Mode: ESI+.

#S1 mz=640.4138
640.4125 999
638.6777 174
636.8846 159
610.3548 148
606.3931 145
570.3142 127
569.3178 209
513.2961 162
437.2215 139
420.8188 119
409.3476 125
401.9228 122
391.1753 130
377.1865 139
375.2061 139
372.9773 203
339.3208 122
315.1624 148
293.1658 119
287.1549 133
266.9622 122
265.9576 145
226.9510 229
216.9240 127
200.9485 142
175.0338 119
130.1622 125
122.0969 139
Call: Ion formula probably C33H60NaO10+. The selected precursor is its M+1 isotope peak. It comes off at 11.6 min.

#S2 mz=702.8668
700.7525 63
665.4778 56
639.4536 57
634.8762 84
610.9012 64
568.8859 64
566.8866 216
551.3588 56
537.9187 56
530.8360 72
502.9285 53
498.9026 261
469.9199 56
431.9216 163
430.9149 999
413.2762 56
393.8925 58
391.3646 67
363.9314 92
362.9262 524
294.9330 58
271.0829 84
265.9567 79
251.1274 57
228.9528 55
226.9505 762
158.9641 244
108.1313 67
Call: Reads as salt cluster ion (C10H6O16F6Na9+). Confidence 0.91. It comes off at 11.7 min.

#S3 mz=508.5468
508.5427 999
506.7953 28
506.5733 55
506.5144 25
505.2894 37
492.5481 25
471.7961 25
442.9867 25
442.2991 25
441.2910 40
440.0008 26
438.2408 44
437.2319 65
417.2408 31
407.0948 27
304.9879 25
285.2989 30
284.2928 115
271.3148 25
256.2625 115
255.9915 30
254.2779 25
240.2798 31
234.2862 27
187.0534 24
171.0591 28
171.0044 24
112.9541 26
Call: Ion formula probably C34H70NO+. A better scan would help confirm this. It comes off at 11.7 min.

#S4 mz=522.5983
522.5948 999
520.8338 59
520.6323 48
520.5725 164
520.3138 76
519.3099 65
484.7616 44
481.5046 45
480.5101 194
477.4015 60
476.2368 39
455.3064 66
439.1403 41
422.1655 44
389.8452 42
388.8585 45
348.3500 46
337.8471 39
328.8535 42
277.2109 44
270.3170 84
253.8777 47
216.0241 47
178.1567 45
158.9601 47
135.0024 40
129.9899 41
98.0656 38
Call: Ion formula probably C36H76N+. It comes off at 11.8 min.

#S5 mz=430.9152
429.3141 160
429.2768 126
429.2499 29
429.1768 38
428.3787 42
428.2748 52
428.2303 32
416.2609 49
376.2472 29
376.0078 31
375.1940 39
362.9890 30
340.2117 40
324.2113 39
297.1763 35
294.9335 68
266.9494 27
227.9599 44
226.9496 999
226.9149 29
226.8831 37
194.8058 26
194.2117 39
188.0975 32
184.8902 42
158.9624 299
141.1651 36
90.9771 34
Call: Reads as inorganic or metal-containing ion. Confidence 0.80. It comes off at 11.8 min.

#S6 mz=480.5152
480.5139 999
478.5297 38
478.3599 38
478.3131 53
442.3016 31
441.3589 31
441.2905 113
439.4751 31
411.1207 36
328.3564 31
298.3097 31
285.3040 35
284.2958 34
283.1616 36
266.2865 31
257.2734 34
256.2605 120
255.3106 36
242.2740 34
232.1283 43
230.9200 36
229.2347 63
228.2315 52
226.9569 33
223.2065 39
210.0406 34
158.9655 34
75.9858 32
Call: Ion formula probably C32H66NO+. A better scan would help confirm this. It comes off at 11.8 min.

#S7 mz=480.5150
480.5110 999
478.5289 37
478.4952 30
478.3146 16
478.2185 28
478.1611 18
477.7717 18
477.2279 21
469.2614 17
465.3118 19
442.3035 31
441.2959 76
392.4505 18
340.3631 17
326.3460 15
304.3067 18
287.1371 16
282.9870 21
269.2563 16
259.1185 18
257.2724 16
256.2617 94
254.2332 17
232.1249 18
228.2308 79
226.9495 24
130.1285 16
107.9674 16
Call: Ion formula probably C32H66NO+. It comes off at 11.9 min.

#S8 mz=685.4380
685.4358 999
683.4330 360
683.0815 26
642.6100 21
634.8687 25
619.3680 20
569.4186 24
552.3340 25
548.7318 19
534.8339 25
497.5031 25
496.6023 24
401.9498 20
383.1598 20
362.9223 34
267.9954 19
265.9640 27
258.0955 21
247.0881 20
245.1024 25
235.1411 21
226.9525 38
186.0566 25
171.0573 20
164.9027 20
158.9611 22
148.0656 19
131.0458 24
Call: Ion formula C42H63NaO4P+; adduct and structure open. This ion alone may not settle the call. It comes off at 11.9 min.

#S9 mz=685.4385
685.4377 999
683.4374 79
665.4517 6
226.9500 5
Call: Ion formula C42H63NaO4P+; adduct and structure open. This ion alone may not settle the call. It comes off at 11.9 min.

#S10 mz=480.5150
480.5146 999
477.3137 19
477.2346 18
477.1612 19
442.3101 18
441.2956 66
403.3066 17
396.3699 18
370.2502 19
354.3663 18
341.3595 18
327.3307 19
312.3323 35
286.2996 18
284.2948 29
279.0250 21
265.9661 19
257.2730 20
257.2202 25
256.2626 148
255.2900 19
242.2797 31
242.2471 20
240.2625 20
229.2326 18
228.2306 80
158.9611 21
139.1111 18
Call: Ion formula probably C32H66NO+. It comes off at 11.9 min.

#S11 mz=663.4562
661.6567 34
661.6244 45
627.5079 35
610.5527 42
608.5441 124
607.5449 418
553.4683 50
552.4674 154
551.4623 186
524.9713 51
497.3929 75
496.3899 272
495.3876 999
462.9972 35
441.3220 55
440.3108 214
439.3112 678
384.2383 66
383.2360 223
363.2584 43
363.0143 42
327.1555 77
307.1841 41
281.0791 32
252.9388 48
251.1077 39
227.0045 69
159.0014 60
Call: Ion formula probably C42H64O4P+. A better scan would help confirm this. It comes off at 12.0 min.

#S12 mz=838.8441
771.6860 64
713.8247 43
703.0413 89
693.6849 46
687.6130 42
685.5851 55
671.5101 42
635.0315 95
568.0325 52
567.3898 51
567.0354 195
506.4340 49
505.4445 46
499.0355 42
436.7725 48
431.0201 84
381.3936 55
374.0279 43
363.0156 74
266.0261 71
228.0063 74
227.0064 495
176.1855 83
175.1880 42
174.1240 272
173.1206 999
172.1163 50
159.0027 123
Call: Reads as salt cluster ion (C12H8O20F6Na11+). A better scan would help confirm this. Confidence 0.70. It comes off at 12.0 min.

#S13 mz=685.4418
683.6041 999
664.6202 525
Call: Ion formula probably C42H63NaO4P+. This ion alone may not settle the call. It comes off at 12.0 min.

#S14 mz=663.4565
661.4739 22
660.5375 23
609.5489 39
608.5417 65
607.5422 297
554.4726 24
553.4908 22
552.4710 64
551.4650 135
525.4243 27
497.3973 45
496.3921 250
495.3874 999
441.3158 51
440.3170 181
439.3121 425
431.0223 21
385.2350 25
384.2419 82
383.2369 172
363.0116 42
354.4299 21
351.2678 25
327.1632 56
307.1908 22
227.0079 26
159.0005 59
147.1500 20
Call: Ion formula probably C42H64O4P+. A better scan would help confirm this. It comes off at 12.0 min.

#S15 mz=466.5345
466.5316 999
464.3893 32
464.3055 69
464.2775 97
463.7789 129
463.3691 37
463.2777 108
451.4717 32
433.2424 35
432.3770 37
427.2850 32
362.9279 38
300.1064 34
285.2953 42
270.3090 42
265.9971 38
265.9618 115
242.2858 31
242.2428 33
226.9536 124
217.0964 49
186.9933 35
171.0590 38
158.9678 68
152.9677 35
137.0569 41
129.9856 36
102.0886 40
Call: Ion formula probably C32H68N+. A better scan would help confirm this. It comes off at 12.1 min.

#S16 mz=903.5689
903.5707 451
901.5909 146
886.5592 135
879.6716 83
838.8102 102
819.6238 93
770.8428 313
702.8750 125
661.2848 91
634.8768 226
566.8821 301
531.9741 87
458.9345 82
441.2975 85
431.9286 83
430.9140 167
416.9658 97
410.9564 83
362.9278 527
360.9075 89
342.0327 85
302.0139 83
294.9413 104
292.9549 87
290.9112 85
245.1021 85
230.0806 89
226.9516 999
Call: Ion formula probably C55H75N4O7+. A better scan would help confirm this. Some main peaks are unassigned, so the spectrum may be mixed. It comes off at 12.2 min.

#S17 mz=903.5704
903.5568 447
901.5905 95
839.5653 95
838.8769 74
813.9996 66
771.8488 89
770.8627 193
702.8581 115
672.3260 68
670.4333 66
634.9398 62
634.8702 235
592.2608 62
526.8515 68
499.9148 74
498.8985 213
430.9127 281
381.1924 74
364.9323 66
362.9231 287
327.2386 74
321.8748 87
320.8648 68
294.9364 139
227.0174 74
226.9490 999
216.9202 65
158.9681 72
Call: Ion formula probably C55H75N4O7+. A better scan would help confirm this. Some main peaks are unassigned, so the spectrum may be mixed. It comes off at 12.2 min.

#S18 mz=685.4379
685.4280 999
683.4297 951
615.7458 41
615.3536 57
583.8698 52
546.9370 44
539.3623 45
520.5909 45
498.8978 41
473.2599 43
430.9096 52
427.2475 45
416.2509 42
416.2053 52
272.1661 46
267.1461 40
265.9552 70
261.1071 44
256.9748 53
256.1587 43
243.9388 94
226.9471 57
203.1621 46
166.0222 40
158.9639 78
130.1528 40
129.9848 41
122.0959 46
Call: Ion formula C42H63NaO4P+; adduct and structure open. This ion alone may not settle the call. It comes off at 12.2 min.

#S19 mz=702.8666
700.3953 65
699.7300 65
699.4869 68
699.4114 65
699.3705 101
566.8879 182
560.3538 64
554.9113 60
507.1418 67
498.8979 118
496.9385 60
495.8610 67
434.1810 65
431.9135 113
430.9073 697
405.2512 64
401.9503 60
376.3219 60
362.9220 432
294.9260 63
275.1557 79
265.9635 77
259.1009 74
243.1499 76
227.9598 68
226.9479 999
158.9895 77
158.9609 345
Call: Reads as salt cluster ion (C10H6O16F6Na9+). Confidence 0.91. It comes off at 12.2 min.

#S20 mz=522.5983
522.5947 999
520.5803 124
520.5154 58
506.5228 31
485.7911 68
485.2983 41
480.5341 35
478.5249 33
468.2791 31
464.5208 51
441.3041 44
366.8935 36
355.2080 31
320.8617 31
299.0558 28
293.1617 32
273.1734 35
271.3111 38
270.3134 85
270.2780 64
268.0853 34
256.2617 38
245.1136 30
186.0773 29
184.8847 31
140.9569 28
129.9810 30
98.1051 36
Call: Ion formula probably C36H76N+. It comes off at 12.3 min.

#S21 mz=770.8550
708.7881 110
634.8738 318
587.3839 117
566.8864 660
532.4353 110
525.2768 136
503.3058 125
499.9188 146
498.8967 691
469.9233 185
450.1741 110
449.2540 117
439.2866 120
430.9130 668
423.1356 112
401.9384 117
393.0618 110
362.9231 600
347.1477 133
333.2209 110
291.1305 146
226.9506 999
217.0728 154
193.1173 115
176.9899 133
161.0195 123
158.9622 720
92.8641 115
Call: Reads as salt cluster ion (C11H7O18F6Na10+). A better scan would help confirm this. Confidence 0.88. It comes off at 12.4 min.

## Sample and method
Species: Cyanobacteria
Mass spectrometer: maXis
Preparation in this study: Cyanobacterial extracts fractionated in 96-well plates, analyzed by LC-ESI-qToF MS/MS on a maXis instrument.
Method: LC-ESI-qToF MS/MS, maXis
Project: Cyanobacteria
Repository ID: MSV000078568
